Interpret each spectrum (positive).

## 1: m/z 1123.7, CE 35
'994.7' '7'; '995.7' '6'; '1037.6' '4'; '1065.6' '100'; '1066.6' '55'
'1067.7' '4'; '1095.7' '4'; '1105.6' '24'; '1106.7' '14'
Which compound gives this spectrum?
Best ion formula, uncertain: C60H92N8NaO11+. The call may need more than this one scan. Elutes at 505 s.

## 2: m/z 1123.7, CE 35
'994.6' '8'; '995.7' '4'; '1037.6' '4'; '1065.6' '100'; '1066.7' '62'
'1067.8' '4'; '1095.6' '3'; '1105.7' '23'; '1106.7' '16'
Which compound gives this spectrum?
Best ion formula, uncertain: C60H92N8NaO11+. The call may need more than this one scan. Elutes at 477 s.
Structure candidates for C60H92N8O11 [M+Na]+, most likely first: Aureobasidin A, CCC(C)C1NC(=O)C2CCCN2C(=O)C(Cc2ccccc2)N(C)C(=O)C(Cc2ccccc2)NC(=O)C(C(C)C)N(C)C(=O)C(C(C)CC)OC(=O)C(C(C)(C)O)N(C)C(=O)C(CC(C)C)NC(=O)C(C(C)C)N(C)C1=O 0.30; something else 0.70

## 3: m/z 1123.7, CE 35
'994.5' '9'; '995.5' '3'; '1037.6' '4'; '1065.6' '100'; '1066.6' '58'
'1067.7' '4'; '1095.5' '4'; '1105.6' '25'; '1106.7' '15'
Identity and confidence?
Best ion formula, uncertain: C60H92N8NaO11+. The call may need more than this one scan. Elutes at 466 s.

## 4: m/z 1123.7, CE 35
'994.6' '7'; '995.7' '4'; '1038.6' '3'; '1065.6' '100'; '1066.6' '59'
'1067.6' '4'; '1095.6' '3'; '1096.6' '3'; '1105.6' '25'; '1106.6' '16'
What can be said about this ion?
Best ion formula, uncertain: C60H92N8NaO11+. The call may need more than this one scan. Elutes at 495 s.

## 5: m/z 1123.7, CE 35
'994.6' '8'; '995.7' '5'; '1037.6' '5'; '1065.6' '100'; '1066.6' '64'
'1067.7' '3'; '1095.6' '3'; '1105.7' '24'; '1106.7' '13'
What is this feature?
Best ion formula, uncertain: C60H92N8NaO11+. The call may need more than this one scan. Elutes at 502 s.

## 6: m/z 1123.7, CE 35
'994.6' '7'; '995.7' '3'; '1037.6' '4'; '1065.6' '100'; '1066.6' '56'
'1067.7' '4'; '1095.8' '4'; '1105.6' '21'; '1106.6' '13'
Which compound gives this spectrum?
Best ion formula, uncertain: C60H92N8NaO11+. The call may need more than this one scan. Elutes at 472 s.
Structure candidates for C60H92N8O11 [M+Na]+, most likely first: Aureobasidin A, CCC(C)C1NC(=O)C2CCCN2C(=O)C(Cc2ccccc2)N(C)C(=O)C(Cc2ccccc2)NC(=O)C(C(C)C)N(C)C(=O)C(C(C)CC)OC(=O)C(C(C)(C)O)N(C)C(=O)C(CC(C)C)NC(=O)C(C(C)C)N(C)C1=O 0.46; something else 0.54

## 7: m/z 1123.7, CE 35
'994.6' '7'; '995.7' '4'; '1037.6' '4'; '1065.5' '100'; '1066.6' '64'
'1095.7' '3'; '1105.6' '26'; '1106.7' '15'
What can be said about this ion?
Best ion formula, uncertain: C60H92N8NaO11+. The call may need more than this one scan. Elutes at 459 s.

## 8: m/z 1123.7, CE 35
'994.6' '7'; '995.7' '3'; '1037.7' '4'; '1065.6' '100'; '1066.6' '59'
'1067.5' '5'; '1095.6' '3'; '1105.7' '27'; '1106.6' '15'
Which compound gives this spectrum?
Best ion formula, uncertain: C60H92N8NaO11+. The call may need more than this one scan. Elutes at 506 s.
Structure candidates for C60H92N8O11 [M+Na]+, most likely first: Aureobasidin A, CCC(C)C1NC(=O)C2CCCN2C(=O)C(Cc2ccccc2)N(C)C(=O)C(Cc2ccccc2)NC(=O)C(C(C)C)N(C)C(=O)C(C(C)CC)OC(=O)C(C(C)(C)O)N(C)C(=O)C(CC(C)C)NC(=O)C(C(C)C)N(C)C1=O 0.30; something else 0.70

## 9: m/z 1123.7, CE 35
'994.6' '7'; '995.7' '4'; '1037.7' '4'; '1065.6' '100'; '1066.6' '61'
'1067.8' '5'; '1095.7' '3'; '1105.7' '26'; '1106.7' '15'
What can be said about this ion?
Best ion formula, uncertain: C60H92N8NaO11+. The call may need more than this one scan. Elutes at 491 s.
Structure candidates for C60H92N8O11 [M+Na]+, most likely first: Aureobasidin A, CCC(C)C1NC(=O)C2CCCN2C(=O)C(Cc2ccccc2)N(C)C(=O)C(Cc2ccccc2)NC(=O)C(C(C)C)N(C)C(=O)C(C(C)CC)OC(=O)C(C(C)(C)O)N(C)C(=O)C(CC(C)C)NC(=O)C(C(C)C)N(C)C1=O 0.46; something else 0.54

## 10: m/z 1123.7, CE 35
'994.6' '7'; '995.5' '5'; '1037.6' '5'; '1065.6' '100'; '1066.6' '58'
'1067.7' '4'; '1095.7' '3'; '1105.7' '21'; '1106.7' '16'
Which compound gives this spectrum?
Best ion formula, uncertain: C60H92N8NaO11+. The call may need more than this one scan. Elutes at 458 s.
Structure candidates for C60H92N8O11 [M+Na]+, most likely first: Aureobasidin A, CCC(C)C1NC(=O)C2CCCN2C(=O)C(Cc2ccccc2)N(C)C(=O)C(Cc2ccccc2)NC(=O)C(C(C)C)N(C)C(=O)C(C(C)CC)OC(=O)C(C(C)(C)O)N(C)C(=O)C(CC(C)C)NC(=O)C(C(C)C)N(C)C1=O 0.46; something else 0.54

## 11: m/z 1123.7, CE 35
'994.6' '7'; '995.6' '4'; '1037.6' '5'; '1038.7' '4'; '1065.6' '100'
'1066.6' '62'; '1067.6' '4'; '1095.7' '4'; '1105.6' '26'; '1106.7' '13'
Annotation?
Best ion formula, uncertain: C60H92N8NaO11+. The call may need more than this one scan. Elutes at 499 s.
Structure candidates for C60H92N8O11 [M+Na]+, most likely first: Aureobasidin A, CCC(C)C1NC(=O)C2CCCN2C(=O)C(Cc2ccccc2)N(C)C(=O)C(Cc2ccccc2)NC(=O)C(C(C)C)N(C)C(=O)C(C(C)CC)OC(=O)C(C(C)(C)O)N(C)C(=O)C(CC(C)C)NC(=O)C(C(C)C)N(C)C1=O 0.46; something else 0.54

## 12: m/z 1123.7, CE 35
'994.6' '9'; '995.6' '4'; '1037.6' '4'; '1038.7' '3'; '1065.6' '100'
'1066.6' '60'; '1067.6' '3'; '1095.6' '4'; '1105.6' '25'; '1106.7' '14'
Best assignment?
Best ion formula, uncertain: C60H92N8NaO11+. The call may need more than this one scan. Elutes at 451 s.

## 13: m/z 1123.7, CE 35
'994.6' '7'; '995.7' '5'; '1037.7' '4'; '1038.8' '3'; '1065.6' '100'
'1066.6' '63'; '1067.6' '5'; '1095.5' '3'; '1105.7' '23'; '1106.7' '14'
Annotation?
Best ion formula, uncertain: C60H92N8NaO11+. The call may need more than this one scan. Elutes at 470 s.

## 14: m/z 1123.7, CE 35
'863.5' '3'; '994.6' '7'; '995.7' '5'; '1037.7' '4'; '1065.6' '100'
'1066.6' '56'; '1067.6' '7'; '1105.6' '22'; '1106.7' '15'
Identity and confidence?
Best ion formula, uncertain: C60H92N8NaO11+. The call may need more than this one scan. Elutes at 489 s.
Structure candidates for C60H92N8O11 [M+Na]+, most likely first: Aureobasidin A, CCC(C)C1NC(=O)C2CCCN2C(=O)C(Cc2ccccc2)N(C)C(=O)C(Cc2ccccc2)NC(=O)C(C(C)C)N(C)C(=O)C(C(C)CC)OC(=O)C(C(C)(C)O)N(C)C(=O)C(CC(C)C)NC(=O)C(C(C)C)N(C)C1=O 0.30; something else 0.70

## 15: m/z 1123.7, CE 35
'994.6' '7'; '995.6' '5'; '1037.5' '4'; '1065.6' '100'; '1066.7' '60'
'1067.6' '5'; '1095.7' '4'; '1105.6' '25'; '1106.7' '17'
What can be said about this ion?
Best ion formula, uncertain: C60H92N8NaO11+. The call may need more than this one scan. Elutes at 474 s.

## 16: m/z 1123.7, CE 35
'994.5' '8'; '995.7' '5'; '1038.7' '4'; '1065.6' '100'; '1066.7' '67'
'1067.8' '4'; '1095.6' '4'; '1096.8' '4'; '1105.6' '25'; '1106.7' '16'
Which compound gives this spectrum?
Best ion formula, uncertain: C60H92N8NaO11+. The call may need more than this one scan. Elutes at 449 s.
Structure candidates for C60H92N8O11 [M+Na]+, most likely first: Aureobasidin A, CCC(C)C1NC(=O)C2CCCN2C(=O)C(Cc2ccccc2)N(C)C(=O)C(Cc2ccccc2)NC(=O)C(C(C)C)N(C)C(=O)C(C(C)CC)OC(=O)C(C(C)(C)O)N(C)C(=O)C(CC(C)C)NC(=O)C(C(C)C)N(C)C1=O 0.30; something else 0.70

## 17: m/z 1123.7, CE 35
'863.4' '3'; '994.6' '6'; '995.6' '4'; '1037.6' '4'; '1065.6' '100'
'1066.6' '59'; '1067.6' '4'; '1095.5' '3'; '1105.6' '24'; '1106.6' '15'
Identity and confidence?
Best ion formula, uncertain: C60H92N8NaO11+. The call may need more than this one scan. Elutes at 462 s.

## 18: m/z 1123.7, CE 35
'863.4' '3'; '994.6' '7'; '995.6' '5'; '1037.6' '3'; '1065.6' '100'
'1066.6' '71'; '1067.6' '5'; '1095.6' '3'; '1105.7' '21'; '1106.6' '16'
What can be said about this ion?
Best ion formula, uncertain: C60H92N8NaO11+. The call may need more than this one scan. Elutes at 471 s.
Structure candidates for C60H92N8O11 [M+Na]+, most likely first: Aureobasidin A, CCC(C)C1NC(=O)C2CCCN2C(=O)C(Cc2ccccc2)N(C)C(=O)C(Cc2ccccc2)NC(=O)C(C(C)C)N(C)C(=O)C(C(C)CC)OC(=O)C(C(C)(C)O)N(C)C(=O)C(CC(C)C)NC(=O)C(C(C)C)N(C)C1=O 0.46; something else 0.54

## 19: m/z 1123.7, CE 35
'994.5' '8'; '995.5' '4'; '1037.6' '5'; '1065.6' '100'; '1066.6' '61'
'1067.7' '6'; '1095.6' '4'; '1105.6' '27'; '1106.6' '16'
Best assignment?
Best ion formula, uncertain: C60H92N8NaO11+. The call may need more than this one scan. Elutes at 491 s.
Structure candidates for C60H92N8O11 [M+Na]+, most likely first: Aureobasidin A, CCC(C)C1NC(=O)C2CCCN2C(=O)C(Cc2ccccc2)N(C)C(=O)C(Cc2ccccc2)NC(=O)C(C(C)C)N(C)C(=O)C(C(C)CC)OC(=O)C(C(C)(C)O)N(C)C(=O)C(CC(C)C)NC(=O)C(C(C)C)N(C)C1=O 0.30; something else 0.70

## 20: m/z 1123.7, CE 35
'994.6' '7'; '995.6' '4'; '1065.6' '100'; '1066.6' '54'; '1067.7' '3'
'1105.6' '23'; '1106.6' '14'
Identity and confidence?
Best ion formula, uncertain: C60H92N8NaO11+. The call may need more than this one scan. Elutes at 475 s.
Structure candidates for C60H92N8O11 [M+Na]+, most likely first: Aureobasidin A, CCC(C)C1NC(=O)C2CCCN2C(=O)C(Cc2ccccc2)N(C)C(=O)C(Cc2ccccc2)NC(=O)C(C(C)C)N(C)C(=O)C(C(C)CC)OC(=O)C(C(C)(C)O)N(C)C(=O)C(CC(C)C)NC(=O)C(C(C)C)N(C)C1=O 0.30; something else 0.70

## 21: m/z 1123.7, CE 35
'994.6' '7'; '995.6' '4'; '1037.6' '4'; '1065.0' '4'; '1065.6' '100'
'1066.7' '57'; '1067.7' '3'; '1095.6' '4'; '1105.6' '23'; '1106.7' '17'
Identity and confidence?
Best ion formula, uncertain: C60H92N8NaO11+. The call may need more than this one scan. Elutes at 504 s.
Structure candidates for C60H92N8O11 [M+Na]+, most likely first: Aureobasidin A, CCC(C)C1NC(=O)C2CCCN2C(=O)C(Cc2ccccc2)N(C)C(=O)C(Cc2ccccc2)NC(=O)C(C(C)C)N(C)C(=O)C(C(C)CC)OC(=O)C(C(C)(C)O)N(C)C(=O)C(CC(C)C)NC(=O)C(C(C)C)N(C)C1=O 0.30; something else 0.70

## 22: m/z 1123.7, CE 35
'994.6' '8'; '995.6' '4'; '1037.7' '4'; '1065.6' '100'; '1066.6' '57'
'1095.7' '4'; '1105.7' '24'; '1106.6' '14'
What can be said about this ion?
Best ion formula, uncertain: C60H92N8NaO11+. The call may need more than this one scan. Elutes at 492 s.

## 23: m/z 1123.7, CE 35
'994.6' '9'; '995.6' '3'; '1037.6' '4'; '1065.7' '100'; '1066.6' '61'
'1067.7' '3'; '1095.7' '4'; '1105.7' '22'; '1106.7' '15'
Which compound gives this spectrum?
Best ion formula, uncertain: C60H92N8NaO11+. The call may need more than this one scan. Elutes at 465 s.

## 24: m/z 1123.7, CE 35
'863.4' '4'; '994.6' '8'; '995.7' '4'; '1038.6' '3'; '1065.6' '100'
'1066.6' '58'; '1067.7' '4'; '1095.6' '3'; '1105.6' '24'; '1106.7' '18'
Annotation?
Best ion formula, uncertain: C60H92N8NaO11+. The call may need more than this one scan. Elutes at 488 s.
Structure candidates for C60H92N8O11 [M+Na]+, most likely first: Aureobasidin A, CCC(C)C1NC(=O)C2CCCN2C(=O)C(Cc2ccccc2)N(C)C(=O)C(Cc2ccccc2)NC(=O)C(C(C)C)N(C)C(=O)C(C(C)CC)OC(=O)C(C(C)(C)O)N(C)C(=O)C(CC(C)C)NC(=O)C(C(C)C)N(C)C1=O 0.46; something else 0.54

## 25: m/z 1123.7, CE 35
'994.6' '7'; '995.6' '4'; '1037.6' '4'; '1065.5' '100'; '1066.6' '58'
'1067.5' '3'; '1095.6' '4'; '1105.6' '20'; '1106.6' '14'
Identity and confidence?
Best ion formula, uncertain: C60H92N8NaO11+. The call may need more than this one scan. Elutes at 479 s.

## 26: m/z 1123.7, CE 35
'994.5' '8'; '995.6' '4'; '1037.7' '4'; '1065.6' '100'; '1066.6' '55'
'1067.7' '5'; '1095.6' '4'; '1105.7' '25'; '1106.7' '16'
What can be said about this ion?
Best ion formula, uncertain: C60H92N8NaO11+. The call may need more than this one scan. Elutes at 501 s.
Structure candidates for C60H92N8O11 [M+Na]+, most likely first: Aureobasidin A, CCC(C)C1NC(=O)C2CCCN2C(=O)C(Cc2ccccc2)N(C)C(=O)C(Cc2ccccc2)NC(=O)C(C(C)C)N(C)C(=O)C(C(C)CC)OC(=O)C(C(C)(C)O)N(C)C(=O)C(CC(C)C)NC(=O)C(C(C)C)N(C)C1=O 0.30; something else 0.70

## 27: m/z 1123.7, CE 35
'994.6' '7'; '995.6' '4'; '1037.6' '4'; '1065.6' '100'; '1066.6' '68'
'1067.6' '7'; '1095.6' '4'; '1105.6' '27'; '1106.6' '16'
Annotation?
Best ion formula, uncertain: C60H92N8NaO11+. The call may need more than this one scan. Elutes at 454 s.

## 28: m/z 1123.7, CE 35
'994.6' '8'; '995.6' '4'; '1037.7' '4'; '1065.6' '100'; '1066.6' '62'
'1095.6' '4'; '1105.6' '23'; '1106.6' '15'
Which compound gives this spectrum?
Best ion formula, uncertain: C60H92N8NaO11+. The call may need more than this one scan. Elutes at 467 s.
Structure candidates for C60H92N8O11 [M+Na]+, most likely first: Aureobasidin A, CCC(C)C1NC(=O)C2CCCN2C(=O)C(Cc2ccccc2)N(C)C(=O)C(Cc2ccccc2)NC(=O)C(C(C)C)N(C)C(=O)C(C(C)CC)OC(=O)C(C(C)(C)O)N(C)C(=O)C(CC(C)C)NC(=O)C(C(C)C)N(C)C1=O 0.46; something else 0.54

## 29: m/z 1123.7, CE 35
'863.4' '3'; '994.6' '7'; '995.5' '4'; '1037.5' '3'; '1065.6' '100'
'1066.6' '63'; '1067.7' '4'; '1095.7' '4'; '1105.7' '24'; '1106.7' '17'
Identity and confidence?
Best ion formula, uncertain: C60H92N8NaO11+. The call may need more than this one scan. Elutes at 500 s.
Structure candidates for C60H92N8O11 [M+Na]+, most likely first: Aureobasidin A, CCC(C)C1NC(=O)C2CCCN2C(=O)C(Cc2ccccc2)N(C)C(=O)C(Cc2ccccc2)NC(=O)C(C(C)C)N(C)C(=O)C(C(C)CC)OC(=O)C(C(C)(C)O)N(C)C(=O)C(CC(C)C)NC(=O)C(C(C)C)N(C)C1=O 0.30; something else 0.70

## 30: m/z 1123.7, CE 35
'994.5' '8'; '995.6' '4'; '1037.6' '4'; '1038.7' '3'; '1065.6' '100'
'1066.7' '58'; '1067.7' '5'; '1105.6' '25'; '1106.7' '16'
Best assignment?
Best ion formula, uncertain: C60H92N8NaO11+. The call may need more than this one scan. Elutes at 487 s.
Structure candidates for C60H92N8O11 [M+Na]+, most likely first: Aureobasidin A, CCC(C)C1NC(=O)C2CCCN2C(=O)C(Cc2ccccc2)N(C)C(=O)C(Cc2ccccc2)NC(=O)C(C(C)C)N(C)C(=O)C(C(C)CC)OC(=O)C(C(C)(C)O)N(C)C(=O)C(CC(C)C)NC(=O)C(C(C)C)N(C)C1=O 0.46; something else 0.54

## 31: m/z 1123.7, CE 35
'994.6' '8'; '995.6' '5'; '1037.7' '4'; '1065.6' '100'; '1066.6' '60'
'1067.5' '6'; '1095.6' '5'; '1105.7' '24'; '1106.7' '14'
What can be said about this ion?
Best ion formula, uncertain: C60H92N8NaO11+. The call may need more than this one scan. Elutes at 456 s.
Structure candidates for C60H92N8O11 [M+Na]+, most likely first: Aureobasidin A, CCC(C)C1NC(=O)C2CCCN2C(=O)C(Cc2ccccc2)N(C)C(=O)C(Cc2ccccc2)NC(=O)C(C(C)C)N(C)C(=O)C(C(C)CC)OC(=O)C(C(C)(C)O)N(C)C(=O)C(CC(C)C)NC(=O)C(C(C)C)N(C)C1=O 0.46; something else 0.54

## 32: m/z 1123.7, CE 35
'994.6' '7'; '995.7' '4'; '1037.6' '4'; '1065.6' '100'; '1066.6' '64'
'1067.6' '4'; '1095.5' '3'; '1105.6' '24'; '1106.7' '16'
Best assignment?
Best ion formula, uncertain: C60H92N8NaO11+. The call may need more than this one scan. Elutes at 457 s.

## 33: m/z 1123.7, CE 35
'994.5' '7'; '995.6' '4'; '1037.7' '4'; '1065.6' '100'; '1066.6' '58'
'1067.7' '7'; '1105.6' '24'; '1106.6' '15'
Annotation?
Best ion formula, uncertain: C60H92N8NaO11+. The call may need more than this one scan. Elutes at 450 s.
Structure candidates for C60H92N8O11 [M+Na]+, most likely first: Aureobasidin A, CCC(C)C1NC(=O)C2CCCN2C(=O)C(Cc2ccccc2)N(C)C(=O)C(Cc2ccccc2)NC(=O)C(C(C)C)N(C)C(=O)C(C(C)CC)OC(=O)C(C(C)(C)O)N(C)C(=O)C(CC(C)C)NC(=O)C(C(C)C)N(C)C1=O 0.46; something else 0.54

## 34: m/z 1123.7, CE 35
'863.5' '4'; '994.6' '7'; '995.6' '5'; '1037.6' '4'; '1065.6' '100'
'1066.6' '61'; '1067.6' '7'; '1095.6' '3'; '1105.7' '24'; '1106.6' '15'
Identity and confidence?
Best ion formula, uncertain: C60H92N8NaO11+. The call may need more than this one scan. Elutes at 485 s.
Structure candidates for C60H92N8O11 [M+Na]+, most likely first: Aureobasidin A, CCC(C)C1NC(=O)C2CCCN2C(=O)C(Cc2ccccc2)N(C)C(=O)C(Cc2ccccc2)NC(=O)C(C(C)C)N(C)C(=O)C(C(C)CC)OC(=O)C(C(C)(C)O)N(C)C(=O)C(CC(C)C)NC(=O)C(C(C)C)N(C)C1=O 0.46; something else 0.54

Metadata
Acquired on: LTQ-FT (Thermo Fisher Scientific)
Run details: blank injection
Study: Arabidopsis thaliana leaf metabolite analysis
